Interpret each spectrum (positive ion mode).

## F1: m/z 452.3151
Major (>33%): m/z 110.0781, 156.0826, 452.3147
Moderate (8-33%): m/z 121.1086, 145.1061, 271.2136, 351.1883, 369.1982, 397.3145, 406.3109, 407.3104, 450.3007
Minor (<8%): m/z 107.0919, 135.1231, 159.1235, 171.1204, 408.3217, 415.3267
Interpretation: Ion formula C24H42N3O5+; adduct and structure open. This scan alone may not settle the call. RT 4.6 min.

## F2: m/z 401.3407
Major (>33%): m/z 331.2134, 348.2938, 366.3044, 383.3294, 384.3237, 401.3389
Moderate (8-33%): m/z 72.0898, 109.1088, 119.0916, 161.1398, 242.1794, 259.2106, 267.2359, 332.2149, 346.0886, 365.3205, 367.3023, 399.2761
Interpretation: C22H45N2O4+; most likely C22H44N2O4 as [M+H]+. No structure assigned. RT 4.7 min.

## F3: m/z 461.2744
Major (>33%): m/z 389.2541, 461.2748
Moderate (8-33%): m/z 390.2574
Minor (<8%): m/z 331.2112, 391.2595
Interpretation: C21H42NaO9+; most likely C21H42O9 as [M+Na]+. No structure assigned. Estimated probability 0.78. RT 4.8 min.
Ranked candidates for C21H42O9 [M+Na]+: CC(O)COC(C)COC(C)COC(C)COC(C)COC(C)COCCC(=O)O: 24%; CC(O)COC(C)COC(C)COC(C)COC(C)COC(C)COC(C)C(=O)O (in silico): 11%; something else: 65%

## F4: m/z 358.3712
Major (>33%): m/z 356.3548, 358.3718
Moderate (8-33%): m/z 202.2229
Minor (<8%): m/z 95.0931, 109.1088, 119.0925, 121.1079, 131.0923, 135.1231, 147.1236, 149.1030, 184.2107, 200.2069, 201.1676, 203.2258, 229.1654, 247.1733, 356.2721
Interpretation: Ion formula C22H48NO2+; adduct and structure open. This scan alone may not settle the call. RT 4.8 min.

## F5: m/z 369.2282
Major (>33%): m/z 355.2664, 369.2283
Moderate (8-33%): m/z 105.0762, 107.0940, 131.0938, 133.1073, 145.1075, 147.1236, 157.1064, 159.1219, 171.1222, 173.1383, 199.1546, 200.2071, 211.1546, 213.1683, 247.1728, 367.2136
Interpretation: Best ion formula, uncertain: C18H34NaO6+. This ion alone may not settle the call. Some main peaks are unassigned, so the spectrum may be mixed. RT 4.8 min.

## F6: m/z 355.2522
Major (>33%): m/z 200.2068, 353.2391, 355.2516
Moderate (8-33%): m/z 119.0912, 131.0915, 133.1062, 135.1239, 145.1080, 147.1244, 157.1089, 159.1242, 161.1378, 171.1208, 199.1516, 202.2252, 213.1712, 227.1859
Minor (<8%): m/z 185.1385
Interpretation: Ion formula C20H35O5+; adduct and structure open. This scan alone may not settle the call. RT 4.9 min.

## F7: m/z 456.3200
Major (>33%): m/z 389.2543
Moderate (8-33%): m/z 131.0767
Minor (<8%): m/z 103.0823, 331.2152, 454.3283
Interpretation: C21H46NO9+; most likely C21H42O9 as [M+NH4]+. No structure assigned. This scan alone may not settle the call. Estimated probability 0.72. RT 4.8 min.
Annotated peaks: m/z 389.2543 C20H37O7+

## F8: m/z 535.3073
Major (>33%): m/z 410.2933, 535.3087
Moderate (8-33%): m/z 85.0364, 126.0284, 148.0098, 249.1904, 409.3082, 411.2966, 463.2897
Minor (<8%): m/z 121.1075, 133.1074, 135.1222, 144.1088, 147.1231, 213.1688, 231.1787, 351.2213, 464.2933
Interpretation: Best ion formula, uncertain: C25H47N2O8S+. Estimated probability 0.64. RT 4.7 min.
Annotated peaks: m/z 213.1688 C13H25S+; m/z 231.1787 C13H27OS+; m/z 249.1904 C13H29O2S+; m/z 463.2897 C22H43N2O6S+; m/z 535.3087 C25H47N2O8S+ (precursor)
Ranked candidates for C25H46N2O8S [M+H]+: C[N+](C)(C)CC(CC(=O)[O-])OC(=O)CCCCCCCC=CCCCCCC(=O)NCCS(=O)(=O)O (in silico): 22%; something else: 78%

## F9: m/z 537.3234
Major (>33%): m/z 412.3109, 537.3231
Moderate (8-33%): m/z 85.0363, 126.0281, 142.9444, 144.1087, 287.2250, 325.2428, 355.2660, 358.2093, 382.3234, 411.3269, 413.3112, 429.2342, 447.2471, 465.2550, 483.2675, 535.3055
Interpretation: C25H49N2O8S+; most likely C25H48N2O8S as [M+H]+. No structure assigned. This scan alone may not settle the call. Estimated probability 0.87. RT 4.8 min.
Annotated peaks: m/z 287.2250 C16H31O4+; m/z 358.2093 C18H32NO4S+; m/z 411.3269 C23H43N2O4+; m/z 412.3109 C23H42NO5+; m/z 429.2342 C22H37O6S+; m/z 465.2550 C22H41O8S+; m/z 537.3231 C25H49N2O8S+ (precursor)
Ranked candidates for C25H48N2O8S [M+H]+: C[N+](C)(C)CC(CC(=O)[O-])OC(=O)CCCCCCCCCCCCCCC(=O)NCCS(=O)(=O)O (in silico): 18%; something else: 82%

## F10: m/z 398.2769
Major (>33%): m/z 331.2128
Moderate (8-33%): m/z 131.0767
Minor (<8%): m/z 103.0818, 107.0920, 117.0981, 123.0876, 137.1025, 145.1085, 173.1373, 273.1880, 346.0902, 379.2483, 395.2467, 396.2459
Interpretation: C18H40NO8+; most likely C18H36O8 as [M+NH4]+. No structure assigned. This ion alone may not settle the call. Estimated probability 0.78. RT 4.5 min.
Annotated peaks: m/z 331.2128 C17H31O6+

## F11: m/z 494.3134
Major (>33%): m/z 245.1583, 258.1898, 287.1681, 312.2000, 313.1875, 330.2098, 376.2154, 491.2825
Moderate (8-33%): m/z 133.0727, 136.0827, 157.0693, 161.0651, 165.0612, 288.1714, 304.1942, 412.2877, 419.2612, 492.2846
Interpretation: Best ion formula, uncertain: C27H44NO7+. This spectrum alone may not be enough to confirm it. RT 4.7 min.

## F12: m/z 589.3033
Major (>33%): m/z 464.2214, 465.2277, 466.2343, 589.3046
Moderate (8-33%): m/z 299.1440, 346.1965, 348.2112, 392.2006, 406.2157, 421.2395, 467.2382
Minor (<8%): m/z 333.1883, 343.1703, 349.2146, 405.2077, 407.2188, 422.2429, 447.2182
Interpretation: C33H41N4O6+; most likely C33H40N4O6 as [M+H]+. No structure assigned. Estimated probability 0.87. RT 4.9 min.
Annotated peaks: m/z 299.1440 C22H19O+; m/z 333.1883 C23H25O2+; m/z 348.2112 C22H26N3O+; m/z 447.2182 C28H31O5+; m/z 465.2277 C28H33O6+; m/z 466.2343 C26H32N3O5+; m/z 589.3046 C33H41N4O6+ (precursor)
Ranked candidates for C33H40N4O6 [M+H]+: CC=C1C(=CC2=NC(=Cc3[nH]c(CC4NC(=O)C(CC)=C4C)c(C)c3CCC(=O)O)C(CCC(=O)O)=C2C)NC(=O)C1C (in silico): 13%; something else: 87%

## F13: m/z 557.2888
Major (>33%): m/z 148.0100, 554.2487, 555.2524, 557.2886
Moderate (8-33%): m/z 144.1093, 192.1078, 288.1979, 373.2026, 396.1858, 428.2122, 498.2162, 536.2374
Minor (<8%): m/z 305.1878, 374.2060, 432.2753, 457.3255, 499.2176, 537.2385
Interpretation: C25H46N2NaO8S+; most likely C25H46N2O8S as [M+Na]+. No structure assigned. This ion alone may not settle the call. Estimated probability 0.73. RT 4.7 min.
Annotated peaks: m/z 192.1078 C8H18NO2S+; m/z 396.1858 C18H31NNaO5S+; m/z 457.3255 C22H46N2NaO6+; m/z 498.2162 C22H37NNaO8S+; m/z 557.2886 C25H46N2NaO8S+ (precursor)

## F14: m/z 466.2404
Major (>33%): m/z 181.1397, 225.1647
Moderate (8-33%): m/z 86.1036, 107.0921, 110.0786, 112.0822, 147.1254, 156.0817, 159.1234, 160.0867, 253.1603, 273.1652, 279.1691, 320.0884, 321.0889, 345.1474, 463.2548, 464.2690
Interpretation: C23H36N3O5S+; most likely C23H35N3O5S as [M+H]+. No structure assigned. This scan alone may not settle the call. Estimated probability 0.80. RT 4.6 min.
Annotated peaks: m/z 156.0817 C11H10N+; m/z 160.0867 C9H10N3+; m/z 225.1647 C17H21+

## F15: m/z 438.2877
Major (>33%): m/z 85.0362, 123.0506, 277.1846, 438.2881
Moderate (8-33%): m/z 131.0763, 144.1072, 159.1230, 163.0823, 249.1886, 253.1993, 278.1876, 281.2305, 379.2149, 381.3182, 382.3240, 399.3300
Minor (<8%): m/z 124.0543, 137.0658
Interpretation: Best ion formula, uncertain: C24H40NO6+. This scan alone may not settle the call. Some main peaks are unassigned, so the spectrum may be mixed. RT 4.8 min.

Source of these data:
Organism: Mus musculus
Acquired on: impact
Extract: 50% methanol
Health: Chagas disease (infected)
Infection phase: pre
Treatment: Trypanosoma cruzi infection (CL+Luc)
Time: day 0 post-infection
Method: LC-MS C18 positive ESI, maXis Impact
Latitude and longitude as deposited: 32.84 N, 117.26 W
Material: feces
